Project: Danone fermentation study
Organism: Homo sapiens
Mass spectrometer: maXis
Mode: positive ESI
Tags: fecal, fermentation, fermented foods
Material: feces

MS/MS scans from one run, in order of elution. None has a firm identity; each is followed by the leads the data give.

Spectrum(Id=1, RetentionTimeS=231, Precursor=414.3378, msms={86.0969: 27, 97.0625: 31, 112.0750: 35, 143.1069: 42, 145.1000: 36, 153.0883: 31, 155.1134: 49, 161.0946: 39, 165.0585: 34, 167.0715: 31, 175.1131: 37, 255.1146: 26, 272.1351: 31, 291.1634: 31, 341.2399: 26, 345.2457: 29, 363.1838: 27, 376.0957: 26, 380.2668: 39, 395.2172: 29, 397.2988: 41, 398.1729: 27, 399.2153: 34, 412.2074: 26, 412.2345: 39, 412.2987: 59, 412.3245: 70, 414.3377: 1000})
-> Ion formula probably C27H44NO2+. This scan alone may not settle the call.

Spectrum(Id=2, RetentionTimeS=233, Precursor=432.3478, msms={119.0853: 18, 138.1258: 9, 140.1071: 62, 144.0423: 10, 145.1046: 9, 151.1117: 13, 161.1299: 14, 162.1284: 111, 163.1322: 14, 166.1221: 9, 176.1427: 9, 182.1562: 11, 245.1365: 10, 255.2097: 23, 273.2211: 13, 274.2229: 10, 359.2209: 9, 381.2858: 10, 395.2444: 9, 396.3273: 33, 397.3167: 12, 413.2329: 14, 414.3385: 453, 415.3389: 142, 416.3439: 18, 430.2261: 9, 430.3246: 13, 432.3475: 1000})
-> Ion formula probably C27H46NO3+. This scan alone may not settle the call.

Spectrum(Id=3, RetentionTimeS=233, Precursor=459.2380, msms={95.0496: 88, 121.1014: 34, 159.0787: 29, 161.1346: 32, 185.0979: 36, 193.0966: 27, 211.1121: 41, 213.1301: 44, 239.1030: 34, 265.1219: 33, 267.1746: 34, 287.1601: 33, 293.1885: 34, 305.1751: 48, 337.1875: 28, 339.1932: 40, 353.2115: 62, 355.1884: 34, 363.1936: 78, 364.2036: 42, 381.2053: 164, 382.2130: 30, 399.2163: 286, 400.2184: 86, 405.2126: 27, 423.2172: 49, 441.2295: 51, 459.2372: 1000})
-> C26H35O7+; most likely C26H34O7 as [M+H]+. No structure assigned. Estimated probability 0.84.
Structure candidates for C26H34O7 [M+H]+, most likely first: CC12OC3CC(O1)C1(C)C4C(O)CC5(C)C(c6ccc(=O)oc6)CCC5(O)C4CCC1(C3)O2 (in silico) (0.07); CC(=O)OC1C(c2ccc(=O)oc2)C2(C)CC(O)C3C(CCC4CC(O)CCC43C)C23OC13 (0.06); Hellebrigenin 3-acetate, CC(=O)OC1CCC2(C=O)C3CCC4(C)C(c5ccc(=O)oc5)CCC4(O)C3CCC2(O)C1 (0.03); other (0.84)
Annotated peaks: m/z 459.2372 C26H35O7+ (precursor); m/z 423.2172 C26H31O5+ (loss of 2 H2O); m/z 399.2163 C24H31O5+ (loss of C2H4O2); m/z 382.2130 C24H30O4+•; m/z 381.2053 C24H29O4+ (loss of C2H6O3); m/z 364.2036 C24H28O3+•; m/z 363.1936 C24H27O3+ (loss of C2H8O4); m/z 353.2115 C23H29O3+; m/z 305.1751 C18H25O4+; m/z 293.1885 C21H25O+; m/z 267.1746 C19H23O+; m/z 265.1219 C18H17O2+; m/z 211.1121 C15H15O+; m/z 121.1014 C9H13+; m/z 95.0496 C6H7O+

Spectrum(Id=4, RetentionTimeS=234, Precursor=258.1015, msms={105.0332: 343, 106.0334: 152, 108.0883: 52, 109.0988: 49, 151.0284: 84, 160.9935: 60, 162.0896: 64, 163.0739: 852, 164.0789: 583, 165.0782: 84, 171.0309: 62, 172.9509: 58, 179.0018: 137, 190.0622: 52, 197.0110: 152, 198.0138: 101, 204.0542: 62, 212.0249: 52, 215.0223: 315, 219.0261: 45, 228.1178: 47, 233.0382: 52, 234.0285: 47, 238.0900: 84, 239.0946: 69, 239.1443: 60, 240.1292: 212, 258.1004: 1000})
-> Probably not a sample metabolite as such: calcium adduct ion, CaC10H20NO4+. Estimated probability 0.52.

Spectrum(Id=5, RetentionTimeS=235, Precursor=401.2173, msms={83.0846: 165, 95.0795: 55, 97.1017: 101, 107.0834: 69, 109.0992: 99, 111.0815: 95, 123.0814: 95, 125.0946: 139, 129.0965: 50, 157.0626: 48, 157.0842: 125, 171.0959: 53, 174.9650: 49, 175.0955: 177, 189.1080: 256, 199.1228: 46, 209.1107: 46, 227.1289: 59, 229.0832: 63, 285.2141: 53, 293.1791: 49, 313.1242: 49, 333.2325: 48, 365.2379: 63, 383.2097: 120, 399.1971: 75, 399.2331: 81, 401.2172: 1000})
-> Ion formula probably C20H33O8+. This scan alone may not settle the call.

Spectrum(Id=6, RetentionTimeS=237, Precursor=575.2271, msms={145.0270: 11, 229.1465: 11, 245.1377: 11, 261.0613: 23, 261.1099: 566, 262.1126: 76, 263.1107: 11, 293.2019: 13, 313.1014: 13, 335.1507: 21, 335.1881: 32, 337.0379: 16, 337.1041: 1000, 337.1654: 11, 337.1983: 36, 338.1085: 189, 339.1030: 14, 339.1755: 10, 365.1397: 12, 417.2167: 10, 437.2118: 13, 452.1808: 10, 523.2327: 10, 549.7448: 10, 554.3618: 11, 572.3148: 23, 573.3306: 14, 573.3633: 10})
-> Ion formula probably C31H36NaO9+. Estimated probability 0.60.
Annotated peaks: m/z 337.1041 C18H18NaO5+; m/z 261.1099 C13H18NaO4+

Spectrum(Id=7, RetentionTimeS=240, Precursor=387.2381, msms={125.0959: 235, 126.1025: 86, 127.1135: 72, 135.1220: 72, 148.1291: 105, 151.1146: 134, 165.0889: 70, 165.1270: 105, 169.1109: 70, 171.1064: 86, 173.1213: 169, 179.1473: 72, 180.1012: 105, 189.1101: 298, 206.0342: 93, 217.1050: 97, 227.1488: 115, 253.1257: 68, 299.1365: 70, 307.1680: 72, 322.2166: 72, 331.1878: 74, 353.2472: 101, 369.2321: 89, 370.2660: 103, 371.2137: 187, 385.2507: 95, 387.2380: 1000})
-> Ion formula probably C20H35O7+. This scan alone may not settle the call.

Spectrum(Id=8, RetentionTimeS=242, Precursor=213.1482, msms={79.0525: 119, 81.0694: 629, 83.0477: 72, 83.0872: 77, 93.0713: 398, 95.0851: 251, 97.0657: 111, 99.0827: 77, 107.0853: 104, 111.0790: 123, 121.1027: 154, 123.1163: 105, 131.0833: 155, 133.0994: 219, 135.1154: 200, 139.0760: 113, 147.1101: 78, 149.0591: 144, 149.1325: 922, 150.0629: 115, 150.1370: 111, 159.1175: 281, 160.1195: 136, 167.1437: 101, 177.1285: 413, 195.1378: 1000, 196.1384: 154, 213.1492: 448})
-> Ion formula C12H21O3+; adduct and structure open. This scan alone may not settle the call. Estimated probability 0.98.
Annotated peaks: m/z 213.1492 C12H21O3+ (precursor); m/z 195.1378 C12H19O2+ (loss of H2O); m/z 167.1437 C11H19O+ (loss of CH2O2); m/z 159.1175 C12H15+ (loss of 3 H2O); m/z 149.1325 C11H17+ (loss of CH2O2 + H2O); m/z 139.0760 C8H11O2+ (loss of C4H10O); m/z 123.1163 C9H15+ (loss of C3H6O3); m/z 107.0853 C8H11+; m/z 95.0851 C7H11+; m/z 81.0694 C6H9+

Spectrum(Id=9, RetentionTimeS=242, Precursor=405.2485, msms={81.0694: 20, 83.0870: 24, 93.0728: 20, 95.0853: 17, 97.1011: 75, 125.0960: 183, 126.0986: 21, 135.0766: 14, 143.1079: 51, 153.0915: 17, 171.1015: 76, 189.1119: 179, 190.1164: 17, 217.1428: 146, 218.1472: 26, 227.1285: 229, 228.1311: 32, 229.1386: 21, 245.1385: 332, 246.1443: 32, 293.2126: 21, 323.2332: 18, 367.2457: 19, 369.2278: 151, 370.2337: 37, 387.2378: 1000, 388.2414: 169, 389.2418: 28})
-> Ion formula probably C20H37O8+.
Annotated peaks: m/z 387.2378 C20H35O7+ (loss of H2O); m/z 245.1385 C12H21O5+; m/z 217.1428 C11H21O4+; m/z 189.1119 C9H17O4+; m/z 171.1015 C9H15O3+; m/z 125.0960 C8H13O+; m/z 97.1011 C7H13+

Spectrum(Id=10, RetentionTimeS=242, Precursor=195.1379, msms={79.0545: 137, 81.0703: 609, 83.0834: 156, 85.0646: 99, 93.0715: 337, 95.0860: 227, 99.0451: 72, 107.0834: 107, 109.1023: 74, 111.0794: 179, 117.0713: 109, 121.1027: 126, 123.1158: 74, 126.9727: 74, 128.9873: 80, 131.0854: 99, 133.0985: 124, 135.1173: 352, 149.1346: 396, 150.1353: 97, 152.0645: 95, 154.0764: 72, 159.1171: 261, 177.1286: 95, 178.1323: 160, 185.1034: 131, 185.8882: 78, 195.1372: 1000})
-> Ion formula C12H19O2+; adduct and structure open.

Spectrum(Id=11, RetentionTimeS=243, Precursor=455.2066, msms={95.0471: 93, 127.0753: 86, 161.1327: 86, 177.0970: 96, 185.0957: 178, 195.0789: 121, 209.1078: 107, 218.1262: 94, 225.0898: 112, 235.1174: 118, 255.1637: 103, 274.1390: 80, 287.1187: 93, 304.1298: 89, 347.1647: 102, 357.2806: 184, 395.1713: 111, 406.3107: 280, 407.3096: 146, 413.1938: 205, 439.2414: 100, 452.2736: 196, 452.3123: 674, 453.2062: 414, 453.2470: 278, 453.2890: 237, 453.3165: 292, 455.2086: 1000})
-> Low-mass fragments fit 161.1327 C12H17+, 127.0753 C7H11O2+. No confident formula. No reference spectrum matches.

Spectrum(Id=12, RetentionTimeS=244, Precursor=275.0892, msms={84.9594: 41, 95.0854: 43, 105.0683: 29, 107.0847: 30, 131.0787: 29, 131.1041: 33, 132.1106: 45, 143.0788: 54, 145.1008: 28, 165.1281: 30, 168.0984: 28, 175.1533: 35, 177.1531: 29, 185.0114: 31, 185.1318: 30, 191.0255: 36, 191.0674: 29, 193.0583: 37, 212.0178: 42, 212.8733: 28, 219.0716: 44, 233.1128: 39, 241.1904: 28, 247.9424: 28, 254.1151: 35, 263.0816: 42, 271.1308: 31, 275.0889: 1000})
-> Ion formula probably C13H16NaO5+. This ion alone may not settle the call.

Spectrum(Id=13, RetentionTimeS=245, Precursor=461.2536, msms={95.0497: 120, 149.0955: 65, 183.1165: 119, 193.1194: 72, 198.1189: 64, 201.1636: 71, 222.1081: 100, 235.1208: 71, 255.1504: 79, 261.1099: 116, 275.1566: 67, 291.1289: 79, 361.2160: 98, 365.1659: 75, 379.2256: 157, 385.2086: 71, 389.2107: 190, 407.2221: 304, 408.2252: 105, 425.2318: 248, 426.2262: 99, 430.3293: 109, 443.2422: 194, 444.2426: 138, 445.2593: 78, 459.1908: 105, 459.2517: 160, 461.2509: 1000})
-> Ion formula C26H37O7+; adduct and structure open.

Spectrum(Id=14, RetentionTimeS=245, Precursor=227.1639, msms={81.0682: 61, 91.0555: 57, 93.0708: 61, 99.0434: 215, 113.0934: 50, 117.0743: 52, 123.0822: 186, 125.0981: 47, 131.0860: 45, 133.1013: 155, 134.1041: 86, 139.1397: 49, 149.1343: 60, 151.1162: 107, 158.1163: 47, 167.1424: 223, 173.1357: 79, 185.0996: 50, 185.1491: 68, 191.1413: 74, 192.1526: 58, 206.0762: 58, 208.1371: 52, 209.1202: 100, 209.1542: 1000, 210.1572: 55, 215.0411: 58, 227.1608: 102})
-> C13H23O3+; most likely C13H22O3 as [M+H]+. No structure assigned.

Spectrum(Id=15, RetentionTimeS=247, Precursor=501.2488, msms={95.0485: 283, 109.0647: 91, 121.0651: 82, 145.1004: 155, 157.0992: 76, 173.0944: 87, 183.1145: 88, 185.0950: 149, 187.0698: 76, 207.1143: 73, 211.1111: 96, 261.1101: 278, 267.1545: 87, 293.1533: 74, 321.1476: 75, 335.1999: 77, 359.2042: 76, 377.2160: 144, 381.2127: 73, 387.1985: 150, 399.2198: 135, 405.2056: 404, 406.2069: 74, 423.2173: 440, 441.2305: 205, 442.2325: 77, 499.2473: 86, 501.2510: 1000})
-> Low-mass fragments fit 121.0651 C8H9O+, 109.0647 C7H9O+, 95.0485 C6H7O+. No confident formula. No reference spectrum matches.

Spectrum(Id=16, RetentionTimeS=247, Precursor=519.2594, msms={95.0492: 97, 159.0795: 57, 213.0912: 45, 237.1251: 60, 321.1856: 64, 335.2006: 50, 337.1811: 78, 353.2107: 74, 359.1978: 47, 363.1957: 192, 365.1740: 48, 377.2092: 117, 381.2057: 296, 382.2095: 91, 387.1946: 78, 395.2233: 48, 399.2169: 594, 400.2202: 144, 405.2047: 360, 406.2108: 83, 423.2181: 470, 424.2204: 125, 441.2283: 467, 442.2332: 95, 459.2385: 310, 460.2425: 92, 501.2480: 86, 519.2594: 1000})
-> C28H39O9+; most likely C28H38O9 as [M+H]+. No structure assigned.

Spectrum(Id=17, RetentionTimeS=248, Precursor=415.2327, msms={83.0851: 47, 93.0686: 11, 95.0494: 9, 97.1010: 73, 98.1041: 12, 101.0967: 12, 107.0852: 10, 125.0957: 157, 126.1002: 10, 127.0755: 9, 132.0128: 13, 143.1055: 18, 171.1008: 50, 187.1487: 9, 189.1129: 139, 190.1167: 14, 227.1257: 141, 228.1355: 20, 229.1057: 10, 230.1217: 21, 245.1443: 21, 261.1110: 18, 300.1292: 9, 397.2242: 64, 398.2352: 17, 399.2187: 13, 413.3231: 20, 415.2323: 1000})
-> Ion formula C21H35O8+; adduct and structure open. This ion alone may not settle the call.

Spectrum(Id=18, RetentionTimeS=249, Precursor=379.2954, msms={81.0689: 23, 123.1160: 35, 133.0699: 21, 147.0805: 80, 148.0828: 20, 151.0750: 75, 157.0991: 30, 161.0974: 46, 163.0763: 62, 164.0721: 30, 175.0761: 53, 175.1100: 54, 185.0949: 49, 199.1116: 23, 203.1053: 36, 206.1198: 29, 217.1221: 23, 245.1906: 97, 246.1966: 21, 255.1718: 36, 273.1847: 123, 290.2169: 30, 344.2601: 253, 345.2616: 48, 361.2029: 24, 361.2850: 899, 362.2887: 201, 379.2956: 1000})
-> Ion formula C22H39N2O3+; adduct and structure open. This scan alone may not settle the call. Estimated probability 0.92.
Annotated peaks: m/z 379.2956 C22H39N2O3+ (precursor); m/z 361.2850 C22H37N2O2+ (loss of H2O); m/z 185.0949 C13H13O+; m/z 151.0750 C9H11O2+; m/z 147.0805 C10H11O+

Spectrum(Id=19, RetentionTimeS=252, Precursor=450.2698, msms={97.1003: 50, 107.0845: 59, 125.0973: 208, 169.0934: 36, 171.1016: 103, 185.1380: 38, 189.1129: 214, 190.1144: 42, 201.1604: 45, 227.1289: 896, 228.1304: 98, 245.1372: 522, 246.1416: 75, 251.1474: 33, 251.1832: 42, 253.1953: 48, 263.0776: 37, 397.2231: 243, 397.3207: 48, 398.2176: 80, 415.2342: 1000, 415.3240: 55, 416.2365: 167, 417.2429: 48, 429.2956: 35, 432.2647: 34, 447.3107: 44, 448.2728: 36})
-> Ion formula C21H40NO9+; adduct and structure open. This scan alone may not settle the call.
